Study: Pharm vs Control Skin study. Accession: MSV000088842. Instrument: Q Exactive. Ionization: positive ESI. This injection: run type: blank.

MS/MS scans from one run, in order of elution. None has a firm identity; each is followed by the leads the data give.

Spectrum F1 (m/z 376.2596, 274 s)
> 40 %: 376.2599 [C21H34N3O3+ (precursor)] | 10–40 %: 57.0704 [C4H9+ (*C(C)(C)C)],302.1866 [C17H24N3O2+ (C4H10O lost)] | ≤ 10 %: 125.0710 [C6H9N2O+],126.0550 [C6H8NO2+],209.1286 [C11H17N2O2+],210.1130 [C11H16NO3+],218.1290 [C12H16N3O+],219.1126 [C12H15N2O2+],275.1759 [C16H23N2O2+ (*c1cc(NC(=O)C(C)(C)C)cc(NC(=O)C(C)(C)C)c1)],292.2024 [C16H26N3O2+ (*Nc1cc(NC(=O)C(C)(C)C)cc(NC(=O)C(C)(C)C)c1)],293.1862 [C16H25N2O3+ (C5H9N lost)],358.2498 [C21H32N3O2+ (H2O lost)]
Interpretation: Likely CC(C)(C)C(=O)Nc1cc(NC(=O)C(C)(C)C)cc(NC(=O)C(C)(C)C)c1 (C21H33N3O3, [M+H]+). Class: Benzene and substituted derivatives.
Structure candidates for C21H33N3O3 [M+H]+, most likely first: CC(C)(C)C(=O)Nc1cc(NC(=O)C(C)(C)C)cc(NC(=O)C(C)(C)C)c1: 0.75; other: 0.25

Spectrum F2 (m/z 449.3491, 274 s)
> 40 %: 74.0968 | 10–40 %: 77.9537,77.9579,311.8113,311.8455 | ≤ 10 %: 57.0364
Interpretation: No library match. Formula candidates: C25H45N4O3+ 0.09. By mass alone: 74.0968 C4H12N+.

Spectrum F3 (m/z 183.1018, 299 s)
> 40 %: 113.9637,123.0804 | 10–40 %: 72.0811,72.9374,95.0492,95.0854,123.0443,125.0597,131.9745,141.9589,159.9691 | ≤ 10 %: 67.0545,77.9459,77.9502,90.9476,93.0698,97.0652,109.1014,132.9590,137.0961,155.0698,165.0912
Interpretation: C10H15O3+; most likely C10H14O3 as [M+H]+. No structure assigned. Some main peaks are unassigned, so the spectrum may be mixed.

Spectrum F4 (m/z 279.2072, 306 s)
> 40 %: 219.1743 [C15H23O+ (CH4N2O lost)] | 10–40 %: 77.9422,163.1121 [C11H15O+] | ≤ 10 %: 77.9382,80.9480,128.1488
Interpretation: C16H27N2O2+; most likely C16H26N2O2 as [M+H]+. No structure assigned. Class: Benzene and substituted derivatives. This scan alone may not settle the call.
Structure candidates for C16H26N2O2 [M+H]+, most likely first: CN(Cc1cc(C(C)(C)C)c(O)c(C(C)(C)C)c1)N=O (in silico): 0.10; (3,5-ditert-butyl-4-hydroxyphenyl)methylurea, CC(C)(C)c1cc(CNC(N)=O)cc(C(C)(C)C)c1O: 0.08; other: 0.82

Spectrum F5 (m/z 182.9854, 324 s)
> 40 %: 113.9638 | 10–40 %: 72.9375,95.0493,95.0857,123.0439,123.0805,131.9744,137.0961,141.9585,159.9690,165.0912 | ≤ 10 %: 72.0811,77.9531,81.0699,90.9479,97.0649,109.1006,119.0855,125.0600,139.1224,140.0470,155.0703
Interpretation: Likely inorganic or metal-containing ion. This scan alone may not settle the call.

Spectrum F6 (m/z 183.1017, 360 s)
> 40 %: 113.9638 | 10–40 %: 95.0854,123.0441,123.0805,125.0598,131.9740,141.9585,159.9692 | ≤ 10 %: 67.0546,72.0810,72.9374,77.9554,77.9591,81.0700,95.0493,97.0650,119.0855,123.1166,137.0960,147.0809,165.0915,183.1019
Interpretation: C10H15O3+; most likely C10H14O3 as [M+H]+. No structure assigned. Some main peaks are unassigned, so the spectrum may be mixed.

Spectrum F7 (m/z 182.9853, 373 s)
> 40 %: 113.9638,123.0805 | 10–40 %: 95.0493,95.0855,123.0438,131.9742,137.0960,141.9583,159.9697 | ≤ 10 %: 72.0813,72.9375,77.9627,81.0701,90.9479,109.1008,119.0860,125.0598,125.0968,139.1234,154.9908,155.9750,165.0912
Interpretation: Likely inorganic or metal-containing ion.

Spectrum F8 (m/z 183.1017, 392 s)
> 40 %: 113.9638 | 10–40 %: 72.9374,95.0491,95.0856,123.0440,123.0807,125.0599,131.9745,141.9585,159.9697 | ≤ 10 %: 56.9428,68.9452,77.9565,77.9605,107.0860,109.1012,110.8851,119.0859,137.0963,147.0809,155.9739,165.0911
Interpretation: C10H15O3+; most likely C10H14O3 as [M+H]+. No structure assigned. Some main peaks are unassigned, so the spectrum may be mixed.

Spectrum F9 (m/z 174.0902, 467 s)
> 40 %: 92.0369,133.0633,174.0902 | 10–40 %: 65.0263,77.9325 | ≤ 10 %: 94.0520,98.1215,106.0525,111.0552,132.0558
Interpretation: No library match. No confident formula. By mass alone: 132.0558 C7H6N3+.

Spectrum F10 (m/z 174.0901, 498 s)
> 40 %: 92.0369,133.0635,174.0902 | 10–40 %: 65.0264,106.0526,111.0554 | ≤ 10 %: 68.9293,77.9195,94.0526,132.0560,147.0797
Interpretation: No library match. No confident formula. Losses from the precursor: HCN to 147.0797. By mass alone: 132.0560 C7H6N3+.

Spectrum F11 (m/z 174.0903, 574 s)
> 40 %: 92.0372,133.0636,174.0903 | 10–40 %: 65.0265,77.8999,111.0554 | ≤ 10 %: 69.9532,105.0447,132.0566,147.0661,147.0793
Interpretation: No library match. No confident formula. Losses from the precursor: HCN to 147.0793. By mass alone: 105.0447 C6H5N2+.

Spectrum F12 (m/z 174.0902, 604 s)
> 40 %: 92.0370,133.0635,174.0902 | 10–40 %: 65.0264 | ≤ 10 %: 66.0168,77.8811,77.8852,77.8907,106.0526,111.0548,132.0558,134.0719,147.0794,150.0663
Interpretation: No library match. No confident formula. By mass alone: 134.0719 C7H8N3+, 132.0558 C7H6N3+.

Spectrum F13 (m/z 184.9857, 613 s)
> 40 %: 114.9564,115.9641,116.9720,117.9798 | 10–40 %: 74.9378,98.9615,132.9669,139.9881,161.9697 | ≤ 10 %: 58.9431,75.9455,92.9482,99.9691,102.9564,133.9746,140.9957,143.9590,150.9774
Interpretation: Likely inorganic or metal-containing ion.

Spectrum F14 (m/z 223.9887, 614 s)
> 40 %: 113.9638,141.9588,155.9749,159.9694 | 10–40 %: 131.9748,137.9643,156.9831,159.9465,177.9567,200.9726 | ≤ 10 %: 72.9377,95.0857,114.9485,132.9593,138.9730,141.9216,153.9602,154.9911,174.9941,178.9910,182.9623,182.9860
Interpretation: Likely inorganic or metal-containing ion.

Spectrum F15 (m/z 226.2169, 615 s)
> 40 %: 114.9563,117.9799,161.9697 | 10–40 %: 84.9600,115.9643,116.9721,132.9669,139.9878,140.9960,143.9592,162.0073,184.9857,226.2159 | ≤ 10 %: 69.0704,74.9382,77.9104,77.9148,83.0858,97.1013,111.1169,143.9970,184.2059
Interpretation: Ion formula probably C14H28NO+. The call may need more than this one scan. Some main peaks are unassigned, so the spectrum may be mixed.

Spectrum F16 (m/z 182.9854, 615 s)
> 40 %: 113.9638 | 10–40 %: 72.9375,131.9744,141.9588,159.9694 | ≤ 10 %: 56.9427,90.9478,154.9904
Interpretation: Likely inorganic or metal-containing ion.

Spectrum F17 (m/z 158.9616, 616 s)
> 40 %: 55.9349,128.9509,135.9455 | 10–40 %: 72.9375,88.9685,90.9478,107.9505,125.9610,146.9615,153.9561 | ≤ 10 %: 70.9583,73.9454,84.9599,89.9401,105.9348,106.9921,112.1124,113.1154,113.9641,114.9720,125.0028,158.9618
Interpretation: Likely inorganic or metal-containing ion.

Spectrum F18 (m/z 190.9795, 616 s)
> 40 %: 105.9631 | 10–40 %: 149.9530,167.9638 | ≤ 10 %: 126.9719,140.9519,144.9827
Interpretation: Likely inorganic or metal-containing ion.

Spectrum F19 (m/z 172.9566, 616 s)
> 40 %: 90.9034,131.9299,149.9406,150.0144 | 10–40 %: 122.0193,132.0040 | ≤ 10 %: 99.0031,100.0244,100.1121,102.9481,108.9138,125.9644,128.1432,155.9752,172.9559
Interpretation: Probably not a sample metabolite as such: iron adduct ion, FeC4H6N2Cl+.

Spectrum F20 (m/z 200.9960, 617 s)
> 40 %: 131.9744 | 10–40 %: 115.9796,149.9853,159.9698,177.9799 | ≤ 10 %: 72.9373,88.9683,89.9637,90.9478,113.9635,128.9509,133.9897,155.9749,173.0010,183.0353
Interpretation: Likely inorganic or metal-containing ion.

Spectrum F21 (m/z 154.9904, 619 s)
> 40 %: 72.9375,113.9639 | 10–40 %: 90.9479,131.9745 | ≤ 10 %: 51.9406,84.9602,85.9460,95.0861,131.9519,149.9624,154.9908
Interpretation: Likely inorganic or metal-containing ion.

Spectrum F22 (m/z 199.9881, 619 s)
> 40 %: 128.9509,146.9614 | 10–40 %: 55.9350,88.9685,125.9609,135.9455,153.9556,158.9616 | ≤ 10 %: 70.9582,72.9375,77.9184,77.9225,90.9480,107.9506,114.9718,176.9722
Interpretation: Likely inorganic or metal-containing ion.
